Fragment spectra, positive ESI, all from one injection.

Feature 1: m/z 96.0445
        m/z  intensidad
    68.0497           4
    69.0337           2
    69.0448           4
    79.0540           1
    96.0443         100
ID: Best ion formula, uncertain: C5H6NO+. RT = 0.8 min.
Peaks:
  m/z 96.0443 C5H6NO+ (precursor)
  m/z 69.0337 C4H5O+ loss of HCN
  m/z 68.0497 C4H6N+ loss of CO

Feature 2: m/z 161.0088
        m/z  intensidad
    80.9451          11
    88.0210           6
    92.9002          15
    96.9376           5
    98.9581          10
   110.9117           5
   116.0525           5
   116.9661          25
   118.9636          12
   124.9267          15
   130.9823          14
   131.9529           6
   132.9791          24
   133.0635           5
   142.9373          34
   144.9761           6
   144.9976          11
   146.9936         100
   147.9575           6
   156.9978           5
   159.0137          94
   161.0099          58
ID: Best ion formula, uncertain: C6HN4O2+. May be an in-source fragment. Much of the strong signal is not assigned to this ion. RT = 0.8 min

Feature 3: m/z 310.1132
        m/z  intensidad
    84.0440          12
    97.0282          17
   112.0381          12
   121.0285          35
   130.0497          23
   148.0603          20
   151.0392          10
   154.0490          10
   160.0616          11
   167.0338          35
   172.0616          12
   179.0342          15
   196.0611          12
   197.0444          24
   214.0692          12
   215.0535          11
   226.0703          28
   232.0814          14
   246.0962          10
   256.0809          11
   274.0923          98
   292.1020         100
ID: [M+H]+ of C11H19NO9; best candidate, uncertain: N-acetylneuraminate, CC(=O)NC1C(O)CC(O)(C(=O)O)OC1C(O)C(O)CO. Class: Organooxygen compounds. RT = 0.7 min.
Peaks:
  m/z 292.1020 C11H18NO8+ loss of H2O
  m/z 274.0923 C11H16NO7+ loss of 2 H2O
  m/z 256.0809 C11H14NO6+ loss of 3 H2O
  m/z 246.0962 C10H16NO6+ loss of CH2O2 + H2O
  m/z 232.0814 C9H14NO6+ loss of C2H6O3
  m/z 226.0703 C10H12NO5+ loss of CH8O4
  m/z 197.0444 C9H9O5+ loss of C2H11NO4
  m/z 196.0611 C9H10NO4+ loss of C2H10O5
  m/z 179.0342 C9H7O4+ loss of C2H13NO5
  m/z 167.0338 C8H7O4+ loss of C3H13NO5
  m/z 154.0490 C7H8NO3+ loss of C4H12O6
  m/z 151.0392 C8H7O3+ loss of C3H13NO6
  m/z 148.0603 C5H10NO4+ loss of C6H10O5
  m/z 130.0497 C5H8NO3+ loss of C6H12O6
  m/z 121.0285 C7H5O2+ loss of C4H15NO7
  m/z 97.0282 C5H5O2+
  m/z 84.0440 C4H6NO+
Possible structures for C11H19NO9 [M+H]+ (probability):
  N-acetylneuraminate, CC(=O)NC1C(O)CC(O)(C(=O)O)OC1C(O)C(O)CO 62%
  Aceneuramic acid, CC(=O)NC(C(O)CC(=O)C(=O)O)C(O)C(O)C(O)CO 8%
  CC(=O)NC(C(O)C(O)CO)C1OC(O)(C(=O)O)CC1O 4%
  CC(=O)NC1C(O)CC2(OC1C(O)C(O)CO)OC2(O)O 3%
  none of these 23%

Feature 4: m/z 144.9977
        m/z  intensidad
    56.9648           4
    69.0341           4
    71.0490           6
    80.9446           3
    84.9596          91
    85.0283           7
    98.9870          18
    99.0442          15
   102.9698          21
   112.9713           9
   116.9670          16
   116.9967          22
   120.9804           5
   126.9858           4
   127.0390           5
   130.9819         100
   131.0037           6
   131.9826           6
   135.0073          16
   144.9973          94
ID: Likely inorganic or metal-containing ion. RT = 0.8 min

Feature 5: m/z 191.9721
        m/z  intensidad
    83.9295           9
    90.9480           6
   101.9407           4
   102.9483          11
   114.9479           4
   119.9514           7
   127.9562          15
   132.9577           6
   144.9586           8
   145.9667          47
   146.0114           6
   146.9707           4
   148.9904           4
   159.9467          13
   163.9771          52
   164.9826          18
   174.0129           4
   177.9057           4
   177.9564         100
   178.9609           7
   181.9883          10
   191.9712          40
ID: Likely inorganic or metal-containing ion. RT = 0.8 min

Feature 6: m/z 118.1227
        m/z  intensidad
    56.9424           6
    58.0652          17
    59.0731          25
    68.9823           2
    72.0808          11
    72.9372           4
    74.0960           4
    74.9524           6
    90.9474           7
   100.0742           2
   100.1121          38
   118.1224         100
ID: Likely N,N-Diethylethanolamine, CCN(CC)CCO (C6H15NO, [M+H]+). Class: Organonitrogen compounds. RT = 0.8 min.
Peaks:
  m/z 118.1224 C6H16NO+ (precursor)
  m/z 100.1121 C6H14N+ loss of H2O
  m/z 74.0960 C4H12N+ loss of C2H4O
  m/z 72.0808 C4H10N+ loss of C2H6O
  m/z 58.0652 C3H8N+ loss of C3H8O
Possible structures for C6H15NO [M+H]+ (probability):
  N,N-Diethylethanolamine, CCN(CC)CCO 83%
  none of these 17%

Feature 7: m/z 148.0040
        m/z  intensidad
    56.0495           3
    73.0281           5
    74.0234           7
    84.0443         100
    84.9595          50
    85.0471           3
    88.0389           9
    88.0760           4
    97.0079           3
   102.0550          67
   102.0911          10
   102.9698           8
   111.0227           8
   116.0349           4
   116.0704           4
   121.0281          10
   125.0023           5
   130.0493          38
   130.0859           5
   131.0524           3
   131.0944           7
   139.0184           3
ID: Best ion formula, uncertain: C2H7NNaO3S+. Another ion of the same compound would help confirm this. Much of the strong signal is not assigned to this ion. RT = 0.7 min

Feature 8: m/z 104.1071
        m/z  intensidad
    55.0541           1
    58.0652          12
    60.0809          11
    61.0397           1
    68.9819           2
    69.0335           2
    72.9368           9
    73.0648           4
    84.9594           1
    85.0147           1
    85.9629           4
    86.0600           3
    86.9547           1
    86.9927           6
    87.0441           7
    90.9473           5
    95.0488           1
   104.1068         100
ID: [M]+ of C5H14NO; best candidate, uncertain: Choline, C[N+](C)(C)CCO. RT = 0.8 min

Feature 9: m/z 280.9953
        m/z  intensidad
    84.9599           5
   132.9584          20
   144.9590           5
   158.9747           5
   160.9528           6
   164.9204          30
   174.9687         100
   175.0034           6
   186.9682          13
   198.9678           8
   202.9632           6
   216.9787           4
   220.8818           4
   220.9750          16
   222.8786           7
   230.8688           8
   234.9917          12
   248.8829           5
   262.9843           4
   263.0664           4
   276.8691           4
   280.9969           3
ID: Likely inorganic or metal-containing ion. RT = 0.8 min

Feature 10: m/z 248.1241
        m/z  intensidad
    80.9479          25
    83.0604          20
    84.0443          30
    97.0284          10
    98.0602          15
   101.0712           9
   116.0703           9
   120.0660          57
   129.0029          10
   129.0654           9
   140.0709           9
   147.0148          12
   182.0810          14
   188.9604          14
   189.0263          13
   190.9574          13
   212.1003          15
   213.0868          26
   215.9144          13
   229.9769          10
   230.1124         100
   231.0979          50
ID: Ion C9H18N3O5+, likely [M+H]+ of C9H17N3O5; structure open. RT = 0.7 min

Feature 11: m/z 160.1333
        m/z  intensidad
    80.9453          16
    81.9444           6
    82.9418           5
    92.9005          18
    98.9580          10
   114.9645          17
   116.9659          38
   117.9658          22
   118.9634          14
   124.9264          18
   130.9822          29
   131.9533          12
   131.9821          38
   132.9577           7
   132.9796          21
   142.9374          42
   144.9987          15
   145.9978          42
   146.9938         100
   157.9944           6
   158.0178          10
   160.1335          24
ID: Best ion formula, uncertain: C8H18NO2+. Much of the strong signal is not assigned to this ion. RT = 0.8 min

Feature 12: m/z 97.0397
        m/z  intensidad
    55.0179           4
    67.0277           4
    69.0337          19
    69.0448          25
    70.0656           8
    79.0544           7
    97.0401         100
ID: Ion C4H5N2O+, likely [M+H]+ of C4H4N2O; structure open. RT = 0.8 min

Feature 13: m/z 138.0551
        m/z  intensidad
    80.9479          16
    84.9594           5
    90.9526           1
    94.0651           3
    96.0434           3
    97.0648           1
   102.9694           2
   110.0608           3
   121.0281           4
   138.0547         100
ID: Ion formula C7H8NO2+; adduct and structure open. RT = 0.7 min

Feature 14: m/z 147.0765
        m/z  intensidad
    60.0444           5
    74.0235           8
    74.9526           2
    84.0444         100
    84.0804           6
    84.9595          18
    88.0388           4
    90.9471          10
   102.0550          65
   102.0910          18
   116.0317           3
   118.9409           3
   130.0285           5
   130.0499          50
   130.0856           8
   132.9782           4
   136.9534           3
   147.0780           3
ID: [M+H]+ of C5H10N2O3; best candidate, uncertain: Glutamine, NC(=O)CCC(N)C(=O)O. Class: Carboxylic acids and derivatives. RT = 0.7 min.
Peaks:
  m/z 147.0780 C5H11N2O3+ (precursor)
  m/z 130.0499 C5H8NO3+ loss of NH3
  m/z 102.0550 C4H8NO2+ loss of CH3NO
  m/z 84.0444 C4H6NO+ loss of CH5NO2
  m/z 74.0235 C2H4NO2+ loss of C3H7NO
  m/z 60.0444 C2H6NO+ loss of C3H5NO2
Possible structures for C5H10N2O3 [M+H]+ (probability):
  Glutamine, NC(=O)CCC(N)C(=O)O 55%
  Isoglutamine, NC(=O)C(N)CCC(=O)O 5%
  none of these 40%

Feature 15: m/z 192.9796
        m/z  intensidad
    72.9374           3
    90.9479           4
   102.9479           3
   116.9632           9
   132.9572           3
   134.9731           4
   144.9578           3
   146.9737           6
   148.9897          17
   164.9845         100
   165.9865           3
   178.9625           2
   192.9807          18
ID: Likely inorganic or metal-containing ion. RT = 0.7 min

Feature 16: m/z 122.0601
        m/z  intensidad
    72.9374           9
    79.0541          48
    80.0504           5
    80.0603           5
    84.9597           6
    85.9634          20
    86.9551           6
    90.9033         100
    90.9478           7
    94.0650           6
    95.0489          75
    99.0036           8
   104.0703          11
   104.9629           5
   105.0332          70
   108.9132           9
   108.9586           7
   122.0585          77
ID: Ion formula C7H8NO+; adduct and structure open. Class: Benzene and substituted derivatives. RT = 0.7 min.
Peaks:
  m/z 105.0332 C7H5O+ loss of NH3
  m/z 95.0489 C6H7O+ loss of HCN
  m/z 94.0650 C6H8N+ loss of CO
  m/z 80.0504 C5H6N+ loss of C2H2O
  m/z 79.0541 C6H7+ loss of HNCO

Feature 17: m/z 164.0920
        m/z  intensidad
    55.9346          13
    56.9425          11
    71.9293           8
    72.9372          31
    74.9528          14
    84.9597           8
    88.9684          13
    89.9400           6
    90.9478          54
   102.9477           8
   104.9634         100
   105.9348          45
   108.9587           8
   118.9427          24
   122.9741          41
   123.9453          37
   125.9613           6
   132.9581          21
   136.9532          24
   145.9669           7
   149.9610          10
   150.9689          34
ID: Likely inorganic or metal-containing ion. RT = 0.8 min

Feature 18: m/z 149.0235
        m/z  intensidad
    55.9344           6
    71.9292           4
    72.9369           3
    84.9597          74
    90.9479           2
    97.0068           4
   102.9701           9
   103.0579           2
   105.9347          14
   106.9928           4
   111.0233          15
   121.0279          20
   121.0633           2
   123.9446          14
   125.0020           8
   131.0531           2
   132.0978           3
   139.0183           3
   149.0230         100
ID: Likely inorganic or metal-containing ion. RT = 0.7 min

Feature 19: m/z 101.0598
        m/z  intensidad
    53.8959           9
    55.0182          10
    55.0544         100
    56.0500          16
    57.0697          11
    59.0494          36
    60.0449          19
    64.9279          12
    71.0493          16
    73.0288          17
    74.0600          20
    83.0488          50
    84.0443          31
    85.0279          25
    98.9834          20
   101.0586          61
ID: Tentatively 5-valerolactone, O=C1CCCCO1 or a related isomer (C5H8O2, [M+H]+). RT = 0.7 min.
Peaks:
  m/z 101.0586 C5H9O2+ (precursor)
  m/z 85.0279 C4H5O2+ loss of CH4
  m/z 83.0488 C5H7O+ loss of H2O
  m/z 73.0288 C3H5O2+ loss of C2H4
  m/z 71.0493 C4H7O+ loss of CH2O
  m/z 59.0494 C3H7O+ loss of C2H2O
  m/z 57.0697 C4H9+ loss of CO2
  m/z 55.0544 C4H7+ loss of CH2O2
  m/z 55.0182 C3H3O+ loss of C2H6O
Possible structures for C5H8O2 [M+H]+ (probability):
  5-valerolactone, O=C1CCCCO1 27%
  Gamma-Valerolactone, CC1CCC(=O)O1 6%
  4-pentenoic acid, C=CCCC(=O)O 4%
  none of these 63%

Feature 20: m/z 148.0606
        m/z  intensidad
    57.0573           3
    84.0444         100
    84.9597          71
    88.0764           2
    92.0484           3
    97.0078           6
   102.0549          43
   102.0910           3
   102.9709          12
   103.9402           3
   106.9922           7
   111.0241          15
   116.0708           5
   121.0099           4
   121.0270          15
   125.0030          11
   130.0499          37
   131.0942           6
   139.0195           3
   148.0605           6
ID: Likely glutamic acid, NC(CCC(=O)O)C(=O)O (C5H9NO4, [M+H]+). Class: Carboxylic acids and derivatives. RT = 0.8 min.
Peaks:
  m/z 148.0605 C5H10NO4+ (precursor)
  m/z 130.0499 C5H8NO3+ loss of H2O
  m/z 102.0549 C4H8NO2+ loss of CH2O2
  m/z 84.0444 C4H6NO+ loss of CH2O2 + H2O
Possible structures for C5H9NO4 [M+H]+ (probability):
  glutamic acid, NC(CCC(=O)O)C(=O)O 81%
  none of these 19%

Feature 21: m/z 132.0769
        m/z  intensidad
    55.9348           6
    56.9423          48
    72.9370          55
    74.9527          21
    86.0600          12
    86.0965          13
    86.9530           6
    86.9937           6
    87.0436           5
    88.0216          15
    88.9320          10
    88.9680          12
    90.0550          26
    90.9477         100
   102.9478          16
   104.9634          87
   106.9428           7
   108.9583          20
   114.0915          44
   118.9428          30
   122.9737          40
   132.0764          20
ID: Ion formula C4H10N3O2+; adduct and structure open. Much of the strong signal is not assigned to this ion. RT = 0.7 min

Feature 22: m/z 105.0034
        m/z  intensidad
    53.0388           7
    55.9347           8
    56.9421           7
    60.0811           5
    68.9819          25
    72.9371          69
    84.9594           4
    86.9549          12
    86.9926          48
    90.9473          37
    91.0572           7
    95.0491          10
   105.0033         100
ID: Neutral losses: H2O to 86.9926, 2 H2O to 68.9819. No confident formula. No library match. RT = 0.8 min

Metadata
Sample origin: Mus musculus
Mass spectrometer: Q Exactive HF
Sample metadata: material: pancreatic islets
Title: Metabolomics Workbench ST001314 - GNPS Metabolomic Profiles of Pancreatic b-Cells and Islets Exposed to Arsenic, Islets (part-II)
